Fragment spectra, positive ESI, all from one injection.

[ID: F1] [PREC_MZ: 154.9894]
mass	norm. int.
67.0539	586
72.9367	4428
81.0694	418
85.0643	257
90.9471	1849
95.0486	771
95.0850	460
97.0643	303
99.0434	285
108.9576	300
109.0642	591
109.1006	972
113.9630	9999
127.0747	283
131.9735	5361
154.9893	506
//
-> Reads as inorganic or metal-containing ion. (p = 0.80). It comes off at 4.4 min.

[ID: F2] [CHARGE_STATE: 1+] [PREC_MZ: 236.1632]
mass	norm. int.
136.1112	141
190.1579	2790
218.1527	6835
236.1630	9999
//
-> Ion C14H22NO2+, likely [M+H]+ of C14H21NO2; structure open. (p = 0.86). It comes off at 4.3 min.
Assigned peaks: 236.1630 precursor; 218.1527 C14H20NO+; 190.1579 C13H20N+

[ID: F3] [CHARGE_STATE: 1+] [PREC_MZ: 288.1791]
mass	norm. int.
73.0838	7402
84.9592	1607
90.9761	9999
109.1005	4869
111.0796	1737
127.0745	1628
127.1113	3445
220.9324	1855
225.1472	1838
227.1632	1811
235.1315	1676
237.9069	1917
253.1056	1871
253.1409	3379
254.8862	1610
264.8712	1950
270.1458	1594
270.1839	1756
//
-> The ion is C14H26NO5+. This scan alone may not settle the call. It comes off at 4.5 min.

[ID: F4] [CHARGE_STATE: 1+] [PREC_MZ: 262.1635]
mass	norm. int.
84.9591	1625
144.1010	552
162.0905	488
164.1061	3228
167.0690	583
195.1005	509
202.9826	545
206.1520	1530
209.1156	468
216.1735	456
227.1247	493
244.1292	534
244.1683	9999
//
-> The ion is C12H24NO5+. This scan alone may not settle the call. It comes off at 4.2 min.

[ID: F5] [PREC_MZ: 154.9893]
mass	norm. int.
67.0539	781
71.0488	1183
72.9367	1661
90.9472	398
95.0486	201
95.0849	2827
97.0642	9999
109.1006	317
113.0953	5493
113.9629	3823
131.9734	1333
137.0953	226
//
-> Probably not a sample metabolite as such: iron adduct ion, FeC4H7N2O+. This scan alone may not settle the call. (p = 0.87). It comes off at 4.1 min.

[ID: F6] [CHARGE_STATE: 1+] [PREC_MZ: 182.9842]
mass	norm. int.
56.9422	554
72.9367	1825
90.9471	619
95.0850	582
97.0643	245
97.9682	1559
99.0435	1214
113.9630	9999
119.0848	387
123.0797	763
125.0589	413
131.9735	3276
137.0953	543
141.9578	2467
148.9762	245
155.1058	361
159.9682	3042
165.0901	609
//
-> Probably not a sample metabolite as such: iron adduct ion, FeC5H7N2O2+. (p = 0.93). It comes off at 4.5 min.

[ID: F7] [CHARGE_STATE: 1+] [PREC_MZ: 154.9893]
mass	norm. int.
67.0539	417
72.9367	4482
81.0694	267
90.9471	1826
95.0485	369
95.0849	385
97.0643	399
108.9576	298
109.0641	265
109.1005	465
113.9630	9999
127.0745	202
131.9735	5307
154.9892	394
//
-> Reads as inorganic or metal-containing ion. (p = 0.80). It comes off at 4.2 min.

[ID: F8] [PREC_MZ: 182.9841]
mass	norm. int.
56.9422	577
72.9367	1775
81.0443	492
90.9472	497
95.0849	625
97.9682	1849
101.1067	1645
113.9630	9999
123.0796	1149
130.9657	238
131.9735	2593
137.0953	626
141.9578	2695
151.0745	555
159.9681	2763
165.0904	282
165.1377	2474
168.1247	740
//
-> Reads as inorganic or metal-containing ion. (p = 0.80). It comes off at 4.2 min.

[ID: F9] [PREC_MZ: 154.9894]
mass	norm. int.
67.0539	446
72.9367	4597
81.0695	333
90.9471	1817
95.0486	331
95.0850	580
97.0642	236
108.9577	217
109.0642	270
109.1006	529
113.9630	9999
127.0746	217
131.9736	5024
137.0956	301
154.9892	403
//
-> Reads as inorganic or metal-containing ion. (p = 0.80). It comes off at 4.5 min.

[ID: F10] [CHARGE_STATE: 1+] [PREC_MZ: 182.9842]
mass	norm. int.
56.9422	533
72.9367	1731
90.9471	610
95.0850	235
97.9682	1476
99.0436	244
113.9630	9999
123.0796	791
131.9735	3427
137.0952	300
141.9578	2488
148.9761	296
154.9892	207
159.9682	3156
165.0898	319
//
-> Reads as inorganic or metal-containing ion. (p = 0.80). It comes off at 4.4 min.

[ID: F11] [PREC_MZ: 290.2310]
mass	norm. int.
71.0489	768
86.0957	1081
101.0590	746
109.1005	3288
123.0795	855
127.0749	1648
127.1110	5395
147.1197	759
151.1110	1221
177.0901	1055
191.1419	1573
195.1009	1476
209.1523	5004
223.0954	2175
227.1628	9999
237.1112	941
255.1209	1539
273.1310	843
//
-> Ion formula probably C15H32NO4+. (p = 0.85). It comes off at 4.5 min.
Assigned peaks: 227.1628 C13H23O3+; 209.1523 C13H21O2+; 191.1419 C13H19O+; 151.1110 C10H15O+; 127.1110 C8H15O+; 127.0749 C7H11O2+; 123.0795 C8H11O+; 109.1005 C8H13+; 101.0590 C5H9O2+; 71.0489 C4H7O+

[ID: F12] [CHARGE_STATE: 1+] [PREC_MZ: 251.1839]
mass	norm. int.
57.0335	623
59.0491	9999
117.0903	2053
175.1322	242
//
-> [M+H]+ of C12H26O5; best candidate, uncertain: Tetrapropylene glycol, CC(O)COC(C)COC(C)COC(C)CO. Class: Organooxygen compounds. (p = 0.53). It comes off at 4.4 min.
Candidates for C12H26O5 [M+H]+, with the chance of each: Tetrapropylene glycol, CC(O)COC(C)COC(C)COC(C)CO 53%; CC(O)COCC(C)OC(C)COCC(C)O 7%; 1-[2-[2-(2-hydroxypropoxy)propoxy]propoxy]propan-2-ol, CC(O)COCC(C)OCC(C)OCC(C)O 6%; 3-[3-[3-(3-hydroxypropoxy)propoxy]propoxy]propan-1-ol, OCCCOCCCOCCCOCCCO 4%; other 30%
Assigned peaks: 117.0903 C6H13O2+; 59.0491 C3H7O+; 57.0335 C3H5O+

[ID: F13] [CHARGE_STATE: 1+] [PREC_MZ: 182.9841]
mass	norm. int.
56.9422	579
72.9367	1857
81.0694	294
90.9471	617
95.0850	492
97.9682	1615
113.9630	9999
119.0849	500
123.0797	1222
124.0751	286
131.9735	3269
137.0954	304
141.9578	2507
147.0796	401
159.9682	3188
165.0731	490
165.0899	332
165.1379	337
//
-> Probably not a sample metabolite as such: iron adduct ion, FeC5H7N2O2+. (p = 0.93). It comes off at 4.3 min.

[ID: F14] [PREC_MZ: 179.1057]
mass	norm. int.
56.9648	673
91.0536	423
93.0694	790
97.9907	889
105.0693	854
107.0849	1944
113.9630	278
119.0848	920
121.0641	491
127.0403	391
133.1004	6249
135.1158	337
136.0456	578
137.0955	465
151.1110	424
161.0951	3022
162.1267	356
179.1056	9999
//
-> Ion C11H15O2+, likely [M+H]+ of C11H14O2; structure open. (p = 0.75). It comes off at 4.2 min.
Candidates, with the chance of each: Loliolide, CC1(C)CC(O)CC2(C)OC(=O)C=C12 as [M+H-H2O]+ 19%; 4a,7-dimethyl-6,8a-dihydro-5H-chromen-2-one, CC1=CC2OC(=O)C=CC2(C)CC1 as [M+H]+ 4%; other 77%
Assigned peaks: 179.1056 precursor; 161.0951 C11H13O+; 151.1110 C10H15O+; 137.0955 C9H13O+; 135.1158 C10H15+; 133.1004 C10H13+; 121.0641 C8H9O+; 119.0848 C9H11+; 107.0849 C8H11+; 105.0693 C8H9+; 93.0694 C7H9+; 91.0536 C7H7+

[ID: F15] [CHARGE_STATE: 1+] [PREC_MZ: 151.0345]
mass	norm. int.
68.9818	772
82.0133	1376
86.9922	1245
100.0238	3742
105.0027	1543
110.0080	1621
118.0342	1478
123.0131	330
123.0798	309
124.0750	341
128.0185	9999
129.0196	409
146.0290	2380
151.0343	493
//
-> Probably not a sample metabolite as such: magnesium adduct ion, MgC5H7N2O2+. (p = 0.79). It comes off at 4.4 min.

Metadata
Source given for the study: environmental samples
Material: algae extract
Method: laboratory 30
Extract: PPL solid-phase extraction
Study: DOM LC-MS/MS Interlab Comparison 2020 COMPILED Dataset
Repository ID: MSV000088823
